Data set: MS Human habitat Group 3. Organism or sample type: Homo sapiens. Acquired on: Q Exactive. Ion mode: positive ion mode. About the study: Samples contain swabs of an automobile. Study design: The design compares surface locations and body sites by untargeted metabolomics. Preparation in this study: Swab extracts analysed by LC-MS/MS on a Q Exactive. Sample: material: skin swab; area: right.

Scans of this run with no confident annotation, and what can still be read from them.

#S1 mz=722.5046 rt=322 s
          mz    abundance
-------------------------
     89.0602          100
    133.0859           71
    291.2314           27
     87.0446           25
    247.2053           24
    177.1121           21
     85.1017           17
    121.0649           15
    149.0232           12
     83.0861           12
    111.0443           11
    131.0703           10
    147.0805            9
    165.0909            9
[M+NH4]+ of C37H68O12; a weak lead is CCCCCCCCCc1ccc(OCCOCCOCCOCCOCCOCCOCCOCCOCCOCCOCCO)cc1 or something close to it. Class: Phenol ethers. Estimated probability 0.52.
Peak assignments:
  291.2314: C19H31O2+
  247.2053: C17H27O+
  177.1121: C8H17O4+
  165.0909: C10H13O2+
  149.0232: C8H5O3+
  147.0805: C10H11O+
  131.0703: C6H11O3+
  121.0649: C8H9O+
  111.0443: C6H7O2+
  89.0602: C4H9O2+
  87.0446: C4H7O2+
  85.1017: C6H13+
  83.0861: C6H11+
Possible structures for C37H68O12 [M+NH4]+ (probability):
  CCCCCCCCCc1ccc(OCCOCCOCCOCCOCCOCCOCCOCCOCCOCCOCCO)cc1, p=34%
  CCCCCCC(C)(C)c1ccc(OCCOCCOCCOCCOCCOCCOCCOCCOCCOCCOCCO)cc1, p=9%
  CCC(C)CCC(CC)c1ccc(OCCOCCOCCOCCOCCOCCOCCOCCOCCOCCOCCO)cc1, p=4%
  other, p=53%

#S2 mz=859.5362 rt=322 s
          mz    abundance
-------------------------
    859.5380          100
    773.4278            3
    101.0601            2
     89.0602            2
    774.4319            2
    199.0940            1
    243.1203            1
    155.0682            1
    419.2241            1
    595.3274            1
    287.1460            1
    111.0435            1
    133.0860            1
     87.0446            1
[M+Na]+ of C43H80O15; a weak lead is CCCCCCCCCc1ccc(OCCOCCOCCOCCOCCOCCOCCOCCOCCOCCOCCOCCOCCOCCO)cc1 or something close to it. Another ion of the same compound would help confirm this. Estimated probability 0.52.
Peak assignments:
  859.5380: C43H80NaO15+ (precursor)
  773.4278: C37H66NaO15+
  287.1460: C12H24NaO6+
  243.1203: C10H20NaO5+
  199.0940: C8H16NaO4+
  155.0682: C6H12NaO3+
  111.0435: C6H7O2+
  101.0601: C5H9O2+
  89.0602: C4H9O2+
  87.0446: C4H7O2+

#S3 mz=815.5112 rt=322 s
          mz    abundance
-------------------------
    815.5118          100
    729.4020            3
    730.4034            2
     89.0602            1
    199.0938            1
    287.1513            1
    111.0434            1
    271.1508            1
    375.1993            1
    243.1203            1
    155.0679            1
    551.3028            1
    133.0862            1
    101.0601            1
Tentative composition C41H76NaO14+. Estimated probability 0.61.
Peak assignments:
  815.5118: C41H76NaO14+ (precursor)
  729.4020: C35H62NaO14+
  551.3028: C24H48NaO12+
  375.1993: C16H32NaO8+
  271.1508: C12H24NaO5+
  243.1203: C10H20NaO5+
  199.0938: C8H16NaO4+
  155.0679: C6H12NaO3+
  111.0434: C6H7O2+
  101.0601: C5H9O2+
  89.0602: C4H9O2+
Possible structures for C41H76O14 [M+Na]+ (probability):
  CCCCCCC(C)(C)c1ccc(OCCOCCOCCOCCOCCOCCOCCOCCOCCOCCOCCOCCOCCO)cc1, p=7%
  COCCOCCOCCOCCOCCOCCOCCOCCOCCOCCOCCOCCOCCOc1ccc(C(C)(C)CC(C)(C)C)cc1 (in silico), p=5%
  other, p=88%

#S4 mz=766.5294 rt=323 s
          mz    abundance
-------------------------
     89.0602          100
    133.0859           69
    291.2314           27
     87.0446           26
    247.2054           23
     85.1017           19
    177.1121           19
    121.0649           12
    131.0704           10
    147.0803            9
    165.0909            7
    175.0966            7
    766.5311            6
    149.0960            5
[M+NH4]+ of C39H72O13; a weak lead is CCCCCCCCCc1ccc(OCCOCCOCCOCCOCCOCCOCCOCCOCCOCCOCCOCCO)cc1 or something close to it. Estimated probability 0.52.
Peak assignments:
  766.5311: C39H76NO13+ (precursor)
  291.2314: C19H31O2+
  247.2054: C17H27O+
  177.1121: C8H17O4+
  175.0966: C8H15O4+
  165.0909: C10H13O2+
  149.0960: C10H13O+
  147.0803: C10H11O+
  131.0704: C6H11O3+
  121.0649: C8H9O+
  89.0602: C4H9O2+
  87.0446: C4H7O2+
  85.1017: C6H13+
Possible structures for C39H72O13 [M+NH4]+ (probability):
  CCCCCCCCCc1ccc(OCCOCCOCCOCCOCCOCCOCCOCCOCCOCCOCCOCCO)cc1, p=33%
  CCCCCCC(C)(C)c1ccc(OCCOCCOCCOCCOCCOCCOCCOCCOCCOCCOCCOCCO)cc1, p=4%
  other, p=63%

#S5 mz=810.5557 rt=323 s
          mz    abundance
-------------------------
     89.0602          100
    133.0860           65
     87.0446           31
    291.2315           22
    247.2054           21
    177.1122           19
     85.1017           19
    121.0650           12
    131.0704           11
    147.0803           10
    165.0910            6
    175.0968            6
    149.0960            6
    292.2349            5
[M+NH4]+ of C41H76O14; a weak lead is CCCCCCCCCc1ccc(OCCOCCOCCOCCOCCOCCOCCOCCOCCOCCOCCOCCOCCO)cc1 or something close to it. Estimated probability 0.52.
Peak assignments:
  291.2315: C19H31O2+
  247.2054: C17H27O+
  177.1122: C8H17O4+
  175.0968: C8H15O4+
  165.0910: C10H13O2+
  149.0960: C10H13O+
  147.0803: C10H11O+
  131.0704: C6H11O3+
  121.0650: C8H9O+
  89.0602: C4H9O2+
  87.0446: C4H7O2+
  85.1017: C6H13+
Possible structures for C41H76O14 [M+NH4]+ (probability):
  CCCCCCCCCc1ccc(OCCOCCOCCOCCOCCOCCOCCOCCOCCOCCOCCOCCOCCO)cc1, p=23%
  CCCCCCC(C)(C)c1ccc(OCCOCCOCCOCCOCCOCCOCCOCCOCCOCCOCCOCCOCCO)cc1, p=5%
  CCC(C)CCC(CC)c1ccc(OCCOCCOCCOCCOCCOCCOCCOCCOCCOCCOCCOCCOCCO)cc1, p=5%
  CCCCCC(C)(CC)c1ccc(OCCOCCOCCOCCOCCOCCOCCOCCOCCOCCOCCOCCOCCO)cc1, p=3%
  other, p=64%

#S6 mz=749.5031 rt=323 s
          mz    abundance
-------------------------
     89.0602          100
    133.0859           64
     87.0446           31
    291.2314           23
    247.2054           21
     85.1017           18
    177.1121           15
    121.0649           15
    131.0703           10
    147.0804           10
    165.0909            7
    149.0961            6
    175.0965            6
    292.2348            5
[M+H]+ of C39H72O13; a weak lead is CCCCCCCCCc1ccc(OCCOCCOCCOCCOCCOCCOCCOCCOCCOCCOCCOCCO)cc1 or something close to it. Estimated probability 0.52.
Peak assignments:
  291.2314: C19H31O2+
  247.2054: C17H27O+
  177.1121: C8H17O4+
  175.0965: C8H15O4+
  165.0909: C10H13O2+
  149.0961: C10H13O+
  147.0804: C10H11O+
  131.0703: C6H11O3+
  121.0649: C8H9O+
  89.0602: C4H9O2+
  87.0446: C4H7O2+
  85.1017: C6H13+
Possible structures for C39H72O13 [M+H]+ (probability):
  CCCCCCCCCc1ccc(OCCOCCOCCOCCOCCOCCOCCOCCOCCOCCOCCOCCO)cc1, p=38%
  other, p=62%

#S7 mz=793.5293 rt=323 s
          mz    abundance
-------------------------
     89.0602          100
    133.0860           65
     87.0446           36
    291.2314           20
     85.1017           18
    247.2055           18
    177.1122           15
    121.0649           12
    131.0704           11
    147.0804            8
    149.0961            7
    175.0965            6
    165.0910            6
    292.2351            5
[M+H]+ of C41H76O14; a weak lead is CCCCCCCCCc1ccc(OCCOCCOCCOCCOCCOCCOCCOCCOCCOCCOCCOCCOCCO)cc1 or something close to it. Estimated probability 0.52.
Peak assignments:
  291.2314: C19H31O2+
  247.2055: C17H27O+
  177.1122: C8H17O4+
  175.0965: C8H15O4+
  165.0910: C10H13O2+
  149.0961: C10H13O+
  147.0804: C10H11O+
  131.0704: C6H11O3+
  121.0649: C8H9O+
  89.0602: C4H9O2+
  87.0446: C4H7O2+
  85.1017: C6H13+
Possible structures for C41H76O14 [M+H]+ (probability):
  CCCCCCCCCc1ccc(OCCOCCOCCOCCOCCOCCOCCOCCOCCOCCOCCOCCOCCO)cc1, p=31%
  CCC(C)CCC(CC)c1ccc(OCCOCCOCCOCCOCCOCCOCCOCCOCCOCCOCCOCCOCCO)cc1, p=5%
  CCCCCCC(C)(C)c1ccc(OCCOCCOCCOCCOCCOCCOCCOCCOCCOCCOCCOCCOCCO)cc1, p=3%
  other, p=61%

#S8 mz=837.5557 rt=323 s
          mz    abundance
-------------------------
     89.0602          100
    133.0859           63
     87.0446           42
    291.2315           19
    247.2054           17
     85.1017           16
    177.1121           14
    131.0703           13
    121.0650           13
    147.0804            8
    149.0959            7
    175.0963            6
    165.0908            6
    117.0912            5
[M+H]+ of C43H80O15; a weak lead is CCCCCCCCCc1ccc(OCCOCCOCCOCCOCCOCCOCCOCCOCCOCCOCCOCCOCCOCCO)cc1 or something close to it. Class: Phenol ethers. Estimated probability 0.51.
Peak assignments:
  291.2315: C19H31O2+
  247.2054: C17H27O+
  177.1121: C8H17O4+
  175.0963: C8H15O4+
  165.0908: C10H13O2+
  149.0959: C10H13O+
  147.0804: C10H11O+
  131.0703: C6H11O3+
  121.0650: C8H9O+
  117.0912: C6H13O2+
  89.0602: C4H9O2+
  87.0446: C4H7O2+
  85.1017: C6H13+
Possible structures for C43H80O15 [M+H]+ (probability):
  CCCCCCCCCc1ccc(OCCOCCOCCOCCOCCOCCOCCOCCOCCOCCOCCOCCOCCOCCO)cc1, p=42%
  CCC(C)CCC(CC)c1ccc(OCCOCCOCCOCCOCCOCCOCCOCCOCCOCCOCCOCCOCCOCCO)cc1, p=3%
  other, p=55%

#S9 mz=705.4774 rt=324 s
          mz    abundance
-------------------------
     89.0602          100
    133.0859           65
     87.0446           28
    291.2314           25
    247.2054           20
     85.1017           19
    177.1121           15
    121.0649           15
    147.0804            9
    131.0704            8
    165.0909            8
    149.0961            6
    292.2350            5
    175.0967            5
[M+H]+ of C37H68O12; a weak lead is CCCCCCCCCc1ccc(OCCOCCOCCOCCOCCOCCOCCOCCOCCOCCOCCO)cc1 or something close to it. Estimated probability 0.52.
Peak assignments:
  291.2314: C19H31O2+
  247.2054: C17H27O+
  177.1121: C8H17O4+
  175.0967: C8H15O4+
  165.0909: C10H13O2+
  149.0961: C10H13O+
  147.0804: C10H11O+
  131.0704: C6H11O3+
  121.0649: C8H9O+
  89.0602: C4H9O2+
  87.0446: C4H7O2+
  85.1017: C6H13+
Possible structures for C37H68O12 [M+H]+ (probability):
  CCCCCCCCCc1ccc(OCCOCCOCCOCCOCCOCCOCCOCCOCCOCCOCCO)cc1, p=38%
  CCCCCCC(C)(C)c1ccc(OCCOCCOCCOCCOCCOCCOCCOCCOCCOCCOCCO)cc1, p=4%
  CCC(C)CCC(CC)c1ccc(OCCOCCOCCOCCOCCOCCOCCOCCOCCOCCOCCO)cc1, p=3%
  other, p=55%

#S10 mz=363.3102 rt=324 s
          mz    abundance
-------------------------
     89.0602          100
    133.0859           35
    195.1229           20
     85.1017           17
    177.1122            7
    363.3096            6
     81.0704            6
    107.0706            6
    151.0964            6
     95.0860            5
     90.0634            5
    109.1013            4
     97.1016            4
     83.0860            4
[M+H]+ of C20H42O5; a weak lead is 3,6,9,12-Tetraoxatetracosan-1-ol, CCCCCCCCCCCCOCCOCCOCCOCCO or something close to it. Class: Organooxygen compounds. Estimated probability 0.58.
Peak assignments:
  363.3096: C20H43O5+ (precursor)
  195.1229: C8H19O5+
  151.0964: C6H15O4+
  109.1013: C8H13+
  107.0706: C4H11O3+
  95.0860: C7H11+
  85.1017: C6H13+
  81.0704: C6H9+
Possible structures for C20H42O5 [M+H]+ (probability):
  3,6,9,12-Tetraoxatetracosan-1-ol, CCCCCCCCCCCCOCCOCCOCCOCCO, p=30%
  2-[2-[2-[2-(3-methylundecoxy)ethoxy]ethoxy]ethoxy]ethanol, CCCCCCCCC(C)CCOCCOCCOCCOCCO, p=3%
  other, p=67%

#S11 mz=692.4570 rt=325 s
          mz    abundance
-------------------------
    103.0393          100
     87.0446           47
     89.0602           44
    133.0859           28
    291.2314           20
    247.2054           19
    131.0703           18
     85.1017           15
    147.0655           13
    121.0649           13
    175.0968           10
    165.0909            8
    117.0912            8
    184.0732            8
[M+NH4]+ of C35H62O12; a weak lead is CCCCCCCCCc1ccc(OCCOCCOCCOCCOCCOCCOCCOCCOCCOCC(=O)O)cc1 or something close to it. Estimated probability 0.52.
Peak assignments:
  291.2314: C19H31O2+
  247.2054: C17H27O+
  175.0968: C8H15O4+
  165.0909: C10H13O2+
  147.0655: C6H11O4+
  131.0703: C6H11O3+
  121.0649: C8H9O+
  117.0912: C6H13O2+
  103.0393: C4H7O3+
  89.0602: C4H9O2+
  87.0446: C4H7O2+
  85.1017: C6H13+
Possible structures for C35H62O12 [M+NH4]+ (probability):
  CCCCCCCCCc1ccc(OCCOCCOCCOCCOCCOCCOCCOCCOCCOCC(=O)O)cc1, p=27%
  CCC(C)CCC(CC)c1ccc(OCCOCCOCCOCCOCCOCCOCCOCCOCCOCC(=O)O)cc1, p=3%
  other, p=70%

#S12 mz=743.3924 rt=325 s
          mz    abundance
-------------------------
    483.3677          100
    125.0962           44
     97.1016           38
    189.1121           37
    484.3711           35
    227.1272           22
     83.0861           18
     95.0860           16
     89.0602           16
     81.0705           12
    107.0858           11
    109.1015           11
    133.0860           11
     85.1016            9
Tentatively the lipid PI 25:1;O2 (C34H63O15P, [M+H]+). This scan alone may not settle the call. Estimated probability 0.59.
Peak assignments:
  483.3677: C28H51O6+
  227.1272: C12H19O4+
  189.1121: C9H17O4+
  125.0962: C8H13O+
  109.1015: C8H13+
  107.0858: C8H11+
  97.1016: C7H13+
  95.0860: C7H11+
  89.0602: C4H9O2+
  85.1016: C6H13+
  83.0861: C6H11+
  81.0705: C6H9+

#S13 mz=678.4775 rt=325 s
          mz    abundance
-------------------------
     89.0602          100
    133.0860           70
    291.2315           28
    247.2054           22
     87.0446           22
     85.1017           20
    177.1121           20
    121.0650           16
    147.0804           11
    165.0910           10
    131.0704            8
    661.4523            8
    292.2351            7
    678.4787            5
[M+NH4]+ of C35H64O11; a weak lead is CCCCCCCCCc1ccc(OCCOCCOCCOCCOCCOCCOCCOCCOCCOCCO)cc1 or something close to it. Estimated probability 0.52.
Peak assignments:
  678.4787: C35H68NO11+ (precursor)
  661.4523: C35H65O11+
  291.2315: C19H31O2+
  247.2054: C17H27O+
  177.1121: C8H17O4+
  165.0910: C10H13O2+
  147.0804: C10H11O+
  131.0704: C6H11O3+
  121.0650: C8H9O+
  89.0602: C4H9O2+
  87.0446: C4H7O2+
  85.1017: C6H13+
Possible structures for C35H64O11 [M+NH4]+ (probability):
  CCCCCCCCCc1ccc(OCCOCCOCCOCCOCCOCCOCCOCCOCCOCCO)cc1, p=18%
  CCCCCCC(C)(C)c1ccc(OCCOCCOCCOCCOCCOCCOCCOCCOCCOCCO)cc1, p=14%
  CC(C)CC(C)CC(C)c1ccc(OCCOCCOCCOCCOCCOCCOCCOCCOCCOCCO)cc1, p=6%
  other, p=62%

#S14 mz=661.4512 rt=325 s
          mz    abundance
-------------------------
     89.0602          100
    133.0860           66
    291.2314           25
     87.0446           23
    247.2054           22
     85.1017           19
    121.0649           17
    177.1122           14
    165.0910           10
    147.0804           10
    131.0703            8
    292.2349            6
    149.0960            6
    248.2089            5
[M+H]+ of C35H64O11; a weak lead is CCCCCCCCCc1ccc(OCCOCCOCCOCCOCCOCCOCCOCCOCCOCCO)cc1 or something close to it. Class: Phenol ethers. Estimated probability 0.52.
Peak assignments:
  291.2314: C19H31O2+
  247.2054: C17H27O+
  177.1122: C8H17O4+
  165.0910: C10H13O2+
  149.0960: C10H13O+
  147.0804: C10H11O+
  131.0703: C6H11O3+
  121.0649: C8H9O+
  89.0602: C4H9O2+
  87.0446: C4H7O2+
  85.1017: C6H13+
Possible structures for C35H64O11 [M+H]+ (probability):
  CCCCCCCCCc1ccc(OCCOCCOCCOCCOCCOCCOCCOCCOCCOCCO)cc1, p=28%
  CC(C)C(C)CC(C)(C)c1ccc(OCCOCCOCCOCCOCCOCCOCCOCCOCCOCCO)cc1, p=7%
  CCCCCCC(C)(C)c1ccc(OCCOCCOCCOCCOCCOCCOCCOCCOCCOCCO)cc1, p=3%
  CCC(C)CCC(CC)c1ccc(OCCOCCOCCOCCOCCOCCOCCOCCOCCOCCO)cc1, p=3%
  CC(C)CCCCCCc1ccc(OCCOCCOCCOCCOCCOCCOCCOCCOCCOCCO)cc1, p=3%
  other, p=56%

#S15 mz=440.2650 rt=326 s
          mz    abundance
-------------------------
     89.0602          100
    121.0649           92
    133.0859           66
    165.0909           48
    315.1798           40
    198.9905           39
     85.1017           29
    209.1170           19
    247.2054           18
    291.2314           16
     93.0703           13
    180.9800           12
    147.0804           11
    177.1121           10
C20H42NO7S+; most likely C20H38O7S as [M+NH4]+. No structure assigned. This scan alone may not settle the call. Estimated probability 0.73.
Peak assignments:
  291.2314: C19H31O2+
  247.2054: C17H27O+
  209.1170: C12H17O3+
  198.9905: C4H7O7S+
  180.9800: C4H5O6S+
  177.1121: C8H17O4+
  165.0909: C10H13O2+
  147.0804: C10H11O+
  121.0649: C8H9O+
  93.0703: C7H9+
  89.0602: C4H9O2+
  85.1017: C6H13+

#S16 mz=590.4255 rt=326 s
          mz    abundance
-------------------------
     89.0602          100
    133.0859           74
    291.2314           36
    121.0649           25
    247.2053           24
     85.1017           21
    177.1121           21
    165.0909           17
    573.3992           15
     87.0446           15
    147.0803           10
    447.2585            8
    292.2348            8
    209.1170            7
[M+NH4]+ of C31H56O9; a weak lead is CCCCCCCCCc1ccc(OCCOCCOCCOCCOCCOCCOCCOCCO)cc1 or something close to it. Estimated probability 0.52.
Peak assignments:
  573.3992: C31H57O9+
  447.2585: C22H39O9+
  291.2314: C19H31O2+
  247.2053: C17H27O+
  209.1170: C12H17O3+
  165.0909: C10H13O2+
  147.0803: C10H11O+
  121.0649: C8H9O+
  87.0446: C4H7O2+
  85.1017: C6H13+
Possible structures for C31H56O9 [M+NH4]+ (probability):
  CCCCCCCCCc1ccc(OCCOCCOCCOCCOCCOCCOCCOCCO)cc1, p=30%
  CCCCCCC(C)(C)c1ccc(OCCOCCOCCOCCOCCOCCOCCOCCO)cc1, p=20%
  other, p=50%

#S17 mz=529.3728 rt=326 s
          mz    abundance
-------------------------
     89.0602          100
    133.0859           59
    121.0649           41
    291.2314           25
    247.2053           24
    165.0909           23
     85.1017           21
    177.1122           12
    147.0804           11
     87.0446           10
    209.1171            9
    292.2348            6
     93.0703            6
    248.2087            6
C29H53O8+; most likely C29H52O8 as [M+H]+. No structure assigned. Estimated probability 0.99.
Peak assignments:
  291.2314: C19H31O2+
  247.2053: C17H27O+
  209.1171: C12H17O3+
  165.0909: C10H13O2+
  147.0804: C10H11O+
  121.0649: C8H9O+
  93.0703: C7H9+
  87.0446: C4H7O2+
  85.1017: C6H13+
Possible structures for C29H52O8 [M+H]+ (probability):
  CCCCCCCCCc1ccc(OCCOCCOCCOCCOCCOCCOCCO)cc1, p=22%
  CCCCCCC(C)(C)c1ccc(OCCOCCOCCOCCOCCOCCOCCO)cc1, p=15%
  other, p=63%

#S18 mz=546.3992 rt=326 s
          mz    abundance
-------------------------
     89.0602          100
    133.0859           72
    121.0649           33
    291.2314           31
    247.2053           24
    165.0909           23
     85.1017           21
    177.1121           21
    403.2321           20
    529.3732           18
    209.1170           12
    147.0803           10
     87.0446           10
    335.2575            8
[M+NH4]+ of C29H52O8; a weak lead is CCCCCCCCCc1ccc(OCCOCCOCCOCCOCCOCCOCCO)cc1 or something close to it. Estimated probability 0.52.
Peak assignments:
  529.3732: C29H53O8+
  403.2321: C20H35O8+
  291.2314: C19H31O2+
  247.2053: C17H27O+
  209.1170: C12H17O3+
  165.0909: C10H13O2+
  147.0803: C10H11O+
  121.0649: C8H9O+
  87.0446: C4H7O2+
  85.1017: C6H13+
Possible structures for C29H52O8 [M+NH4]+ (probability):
  CCCCCCCCCc1ccc(OCCOCCOCCOCCOCCOCCOCCO)cc1, p=22%
  CCCCCCC(C)(C)c1ccc(OCCOCCOCCOCCOCCOCCOCCO)cc1, p=18%
  other, p=60%

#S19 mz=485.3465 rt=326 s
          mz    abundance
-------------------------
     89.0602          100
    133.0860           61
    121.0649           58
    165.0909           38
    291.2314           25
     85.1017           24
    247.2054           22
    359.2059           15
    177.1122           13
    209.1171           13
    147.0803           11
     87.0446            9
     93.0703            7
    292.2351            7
[M+H]+ of C27H48O7; a weak lead is CCCCCCCCCc1ccc(OCCOCCOCCOCCOCCOCCO)cc1 or something close to it. Class: Benzene and substituted derivatives. Estimated probability 0.51.
Peak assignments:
  359.2059: C18H31O7+
  291.2314: C19H31O2+
  247.2054: C17H27O+
  209.1171: C12H17O3+
  165.0909: C10H13O2+
  147.0803: C10H11O+
  121.0649: C8H9O+
  93.0703: C7H9+
  87.0446: C4H7O2+
  85.1017: C6H13+
Possible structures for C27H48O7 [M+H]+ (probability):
  CCCCCCCCCc1ccc(OCCOCCOCCOCCOCCOCCO)cc1, p=12%
  CCCCCCC(C)(C)c1ccc(OCCOCCOCCOCCOCCOCCO)cc1, p=12%
  other, p=76%

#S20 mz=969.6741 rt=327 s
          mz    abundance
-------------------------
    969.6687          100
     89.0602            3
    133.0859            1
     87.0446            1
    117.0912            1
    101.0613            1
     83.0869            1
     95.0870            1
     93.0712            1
C48H98NaO17+; most likely C48H98O17 as [M+Na]+. No structure assigned. This scan alone may not settle the call. Estimated probability 0.72.
Peak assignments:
  969.6687: C48H98NaO17+ (precursor)
  117.0912: C6H13O2+
  89.0602: C4H9O2+
  87.0446: C4H7O2+
Possible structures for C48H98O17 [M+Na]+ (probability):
  CCCCCCCCCCCCCCCCOCCOCCOCCOCCOCCOCCOCCOCCOCCOCCOCCOCCOCCOCCOCCOCCO, p=34%
  other, p=66%

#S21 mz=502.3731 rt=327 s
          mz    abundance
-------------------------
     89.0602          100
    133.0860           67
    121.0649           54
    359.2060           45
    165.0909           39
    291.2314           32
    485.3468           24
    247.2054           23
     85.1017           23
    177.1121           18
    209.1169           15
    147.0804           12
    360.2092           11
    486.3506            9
[M+NH4]+ of C27H48O7; a weak lead is CCCCCCCCCc1ccc(OCCOCCOCCOCCOCCOCCO)cc1 or something close to it. Class: Benzene and substituted derivatives. Estimated probability 0.51.
Peak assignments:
  485.3468: C27H49O7+
  359.2060: C18H31O7+
  247.2054: C17H27O+
  209.1169: C12H17O3+
  165.0909: C10H13O2+
  147.0804: C10H11O+
  121.0649: C8H9O+
  85.1017: C6H13+
Possible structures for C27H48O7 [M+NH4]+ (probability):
  CCCCCCC(C)(C)c1ccc(OCCOCCOCCOCCOCCOCCO)cc1, p=21%
  CCCCCCCCCc1ccc(OCCOCCOCCOCCOCCOCCO)cc1, p=14%
  other, p=65%

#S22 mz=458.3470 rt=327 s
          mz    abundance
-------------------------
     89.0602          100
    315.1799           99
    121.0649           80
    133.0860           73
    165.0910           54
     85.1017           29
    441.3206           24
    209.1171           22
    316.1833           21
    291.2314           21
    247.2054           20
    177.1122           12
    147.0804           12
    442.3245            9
[M+NH4]+ of C25H44O6; a weak lead is CCCCCCCCCc1ccc(OCCOCCOCCOCCOCCO)cc1 or something close to it. Estimated probability 0.51.
Peak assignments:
  441.3206: C25H45O6+
  315.1799: C16H27O6+
  247.2054: C17H27O+
  209.1171: C12H17O3+
  165.0910: C10H13O2+
  147.0804: C10H11O+
  121.0649: C8H9O+
  85.1017: C6H13+
Possible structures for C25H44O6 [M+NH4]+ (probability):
  CCCCCCC(C)(C)c1ccc(OCCOCCOCCOCCOCCO)cc1, p=28%
  CCCCCCCCCc1ccc(OCCOCCOCCOCCOCCO)cc1, p=14%
  other, p=58%

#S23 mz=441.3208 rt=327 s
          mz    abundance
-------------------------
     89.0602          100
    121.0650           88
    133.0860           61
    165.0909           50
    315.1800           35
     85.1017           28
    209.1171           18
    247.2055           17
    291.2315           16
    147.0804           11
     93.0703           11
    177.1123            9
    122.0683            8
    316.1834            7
[M+H]+ of C25H44O6; a weak lead is CCCCCCCCCc1ccc(OCCOCCOCCOCCOCCO)cc1 or something close to it. Estimated probability 0.51.
Peak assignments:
  315.1800: C16H27O6+
  291.2315: C19H31O2+
  247.2055: C17H27O+
  209.1171: C12H17O3+
  165.0909: C10H13O2+
  147.0804: C10H11O+
  121.0650: C8H9O+
  93.0703: C7H9+
  85.1017: C6H13+
Possible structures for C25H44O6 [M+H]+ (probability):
  CCCCCCC(C)(C)c1ccc(OCCOCCOCCOCCOCCO)cc1, p=23%
  CCCCCCCCCc1ccc(OCCOCCOCCOCCOCCO)cc1, p=22%
  other, p=55%

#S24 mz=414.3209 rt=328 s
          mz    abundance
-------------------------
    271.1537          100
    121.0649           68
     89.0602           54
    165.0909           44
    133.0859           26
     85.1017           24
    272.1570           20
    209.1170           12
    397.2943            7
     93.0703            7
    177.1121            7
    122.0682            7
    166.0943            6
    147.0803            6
C23H44NO5+; most likely C23H40O5 as [M+NH4]+. No structure assigned. Estimated probability 0.99.
Peak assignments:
  397.2943: C23H41O5+
  271.1537: C14H23O5+
  209.1170: C12H17O3+
  165.0909: C10H13O2+
  147.0803: C10H11O+
  121.0649: C8H9O+
  93.0703: C7H9+
  85.1017: C6H13+
Possible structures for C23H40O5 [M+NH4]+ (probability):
  CCCCCCC(C)(C)c1ccc(OCCOCCOCCOCCO)cc1, p=30%
  other, p=70%

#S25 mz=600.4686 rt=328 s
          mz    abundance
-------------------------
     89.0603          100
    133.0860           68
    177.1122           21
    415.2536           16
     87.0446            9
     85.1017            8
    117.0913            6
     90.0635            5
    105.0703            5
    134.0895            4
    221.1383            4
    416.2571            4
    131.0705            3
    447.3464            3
[M+NH4]+ of C30H62O10; probably Polidocanol, CCCCCCCCCCCCOCCOCCOCCOCCOCCOCCOCCOCCOCCO or a near isomer. Class: Organooxygen compounds. Estimated probability 0.85.
Peak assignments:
  415.2536: C18H39O10+
  221.1383: C10H21O5+
  177.1122: C8H17O4+
  117.0913: C6H13O2+
  105.0703: C8H9+
  89.0603: C4H9O2+
  87.0446: C4H7O2+
  85.1017: C6H13+
Possible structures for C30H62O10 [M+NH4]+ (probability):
  Polidocanol, CCCCCCCCCCCCOCCOCCOCCOCCOCCOCCOCCOCCOCCO, p=85%
  other, p=15%

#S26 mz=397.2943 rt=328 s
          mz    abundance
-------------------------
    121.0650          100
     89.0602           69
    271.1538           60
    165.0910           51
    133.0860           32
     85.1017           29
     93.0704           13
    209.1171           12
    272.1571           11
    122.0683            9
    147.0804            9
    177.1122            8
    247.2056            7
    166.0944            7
[M+H]+ of C23H40O5; a weak lead is nonoxynol 4, CCCCCCCCCc1ccc(OCCOCCOCCOCCO)cc1 or something close to it. Estimated probability 0.51.
Peak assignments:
  271.1538: C14H23O5+
  247.2056: C17H27O+
  209.1171: C12H17O3+
  165.0910: C10H13O2+
  147.0804: C10H11O+
  121.0650: C8H9O+
  93.0704: C7H9+
  85.1017: C6H13+
Possible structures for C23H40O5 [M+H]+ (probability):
  CCCCCCC(C)(C)c1ccc(OCCOCCOCCOCCO)cc1, p=25%
  nonoxynol 4, CCCCCCCCCc1ccc(OCCOCCOCCOCCO)cc1, p=19%
  other, p=56%

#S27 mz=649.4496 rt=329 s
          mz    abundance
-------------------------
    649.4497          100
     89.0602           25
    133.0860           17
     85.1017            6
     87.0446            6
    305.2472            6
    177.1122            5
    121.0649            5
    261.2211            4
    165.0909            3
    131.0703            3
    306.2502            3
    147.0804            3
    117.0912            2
[M+Na]+ of C32H66O11; a weak lead is CCCCCCCCCCCCOCCOCCOCCOCCOCCOCCOCCOCCOCCOCCO or something close to it. Class: Organooxygen compounds. Another ion of the same compound would help confirm this. Estimated probability 0.60.
Peak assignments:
  649.4497: C32H66NaO11+ (precursor)
  261.2211: C18H29O+
  177.1122: C8H17O4+
  165.0909: C10H13O2+
  147.0804: C10H11O+
  131.0703: C6H11O3+
  121.0649: C8H9O+
  117.0912: C6H13O2+
  89.0602: C4H9O2+
  87.0446: C4H7O2+
  85.1017: C6H13+

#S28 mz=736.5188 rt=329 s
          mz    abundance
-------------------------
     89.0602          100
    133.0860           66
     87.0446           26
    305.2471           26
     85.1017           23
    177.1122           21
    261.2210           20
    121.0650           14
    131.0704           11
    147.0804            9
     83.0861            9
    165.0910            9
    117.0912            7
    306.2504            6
C38H74NO12+; most likely C38H70O12 as [M+NH4]+. No structure assigned. Class: Phenol ethers. Estimated probability 0.80.
Peak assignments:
  305.2471: C20H33O2+
  261.2210: C18H29O+
  177.1122: C8H17O4+
  165.0910: C10H13O2+
  147.0804: C10H11O+
  131.0704: C6H11O3+
  121.0650: C8H9O+
  117.0912: C6H13O2+
  89.0602: C4H9O2+
  87.0446: C4H7O2+
  85.1017: C6H13+
  83.0861: C6H11+
Possible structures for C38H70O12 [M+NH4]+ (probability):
  CCCCCCCCCCc1ccc(OCCOCCOCCOCCOCCOCCOCCOCCOCCOCCOCCO)cc1 (in silico), p=12%
  other, p=88%

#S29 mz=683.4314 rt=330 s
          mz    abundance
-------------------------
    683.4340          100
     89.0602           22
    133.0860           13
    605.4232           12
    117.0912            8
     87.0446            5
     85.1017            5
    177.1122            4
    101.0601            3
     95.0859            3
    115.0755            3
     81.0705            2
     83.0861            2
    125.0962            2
C35H64NaO11+; most likely C35H64O11 as [M+Na]+. No structure assigned. Another ion of the same compound would help confirm this. Estimated probability 0.77.
Peak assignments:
  683.4340: C35H64NaO11+ (precursor)
  177.1122: C8H17O4+
  125.0962: C8H13O+
  117.0912: C6H13O2+
  115.0755: C6H11O2+
  101.0601: C5H9O2+
  95.0859: C7H11+
  89.0602: C4H9O2+
  87.0446: C4H7O2+
  85.1017: C6H13+
  83.0861: C6H11+
  81.0705: C6H9+
